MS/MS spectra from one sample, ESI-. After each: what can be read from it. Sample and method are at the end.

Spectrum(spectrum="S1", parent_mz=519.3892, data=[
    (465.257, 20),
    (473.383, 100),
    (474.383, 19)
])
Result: Tentative composition C28H55O8-. It comes off at 9.4 min.
Peak assignments: 473.383 C27H53O6-

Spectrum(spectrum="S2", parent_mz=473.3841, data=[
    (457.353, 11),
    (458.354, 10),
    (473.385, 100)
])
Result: Tentative composition C27H53O6-. This ion alone may not settle the call. It comes off at 9.4 min.
Peak assignments: 473.385 C27H53O6- (precursor); 457.353 C26H49O6-

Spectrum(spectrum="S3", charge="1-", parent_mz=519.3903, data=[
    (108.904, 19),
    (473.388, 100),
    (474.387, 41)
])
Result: The ion is C28H55O8-. This scan alone may not settle the call. It comes off at 9.4 min.

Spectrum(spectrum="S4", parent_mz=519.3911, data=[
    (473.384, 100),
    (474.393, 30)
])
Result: Tentative composition C28H55O8-. It comes off at 9.5 min.
Peak assignments: 473.384 C27H53O6-

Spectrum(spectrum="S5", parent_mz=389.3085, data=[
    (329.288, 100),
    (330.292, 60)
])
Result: Tentative composition C25H41O3-. This scan alone may not settle the call. It comes off at 9.5 min.

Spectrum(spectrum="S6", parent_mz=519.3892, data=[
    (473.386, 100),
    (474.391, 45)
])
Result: Tentative composition C28H55O8-. It comes off at 9.5 min.
Peak assignments: 473.386 C27H53O6-

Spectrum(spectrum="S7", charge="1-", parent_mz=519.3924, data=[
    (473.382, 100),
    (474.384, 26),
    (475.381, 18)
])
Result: The ion is C28H55O8-. This scan alone may not settle the call. It comes off at 9.5 min.

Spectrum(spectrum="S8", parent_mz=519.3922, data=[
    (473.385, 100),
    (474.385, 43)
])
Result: Tentative composition C28H55O8-. It comes off at 9.5 min.
Peak assignments: 473.385 C27H53O6-

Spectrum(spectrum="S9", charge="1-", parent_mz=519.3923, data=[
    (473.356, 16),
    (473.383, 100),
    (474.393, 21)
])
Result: Tentative composition C28H55O8-. It comes off at 9.6 min.
Peak assignments: 473.383 C27H53O6-

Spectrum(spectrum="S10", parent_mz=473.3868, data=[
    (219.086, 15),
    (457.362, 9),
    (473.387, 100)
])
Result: Tentative composition C27H53O6-. This ion alone may not settle the call. It comes off at 9.6 min.

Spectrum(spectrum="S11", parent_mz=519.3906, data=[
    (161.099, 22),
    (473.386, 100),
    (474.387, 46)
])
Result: Tentative composition C28H55O8-. It comes off at 9.6 min.
Peak assignments: 473.386 C27H53O6-

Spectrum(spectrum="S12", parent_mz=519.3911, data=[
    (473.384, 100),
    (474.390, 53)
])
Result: Tentative composition C28H55O8-. It comes off at 9.6 min.
Peak assignments: 473.384 C27H53O6-

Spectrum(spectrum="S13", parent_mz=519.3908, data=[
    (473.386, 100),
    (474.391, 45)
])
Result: Tentative composition C28H55O8-. It comes off at 9.7 min.
Peak assignments: 473.386 C27H53O6-

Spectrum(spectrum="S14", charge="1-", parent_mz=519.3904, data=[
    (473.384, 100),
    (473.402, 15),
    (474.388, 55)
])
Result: The ion is C28H55O8-. This scan alone may not settle the call. It comes off at 9.7 min.
Peak assignments: 473.384 C27H53O6-

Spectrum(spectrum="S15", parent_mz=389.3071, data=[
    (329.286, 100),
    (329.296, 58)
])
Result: The ion is C25H41O3-. This scan alone may not settle the call. It comes off at 9.7 min.
Peak assignments: 329.286 C23H37O-
Structure candidates for C23H38O [M+CH3COO]-, most likely first: 3-heptadec-7-enylphenol, CCCCCCCCCC=CCCCCCCc1cccc(O)c1 (0.16); none of these (0.84)

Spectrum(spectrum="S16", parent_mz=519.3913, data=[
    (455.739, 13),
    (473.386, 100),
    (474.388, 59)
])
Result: The ion is C28H55O8-. This scan alone may not settle the call. It comes off at 9.7 min.
Peak assignments: 473.386 C27H53O6-

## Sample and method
Acquired on: Bruker timsTOF
Run type: blank
Dataset: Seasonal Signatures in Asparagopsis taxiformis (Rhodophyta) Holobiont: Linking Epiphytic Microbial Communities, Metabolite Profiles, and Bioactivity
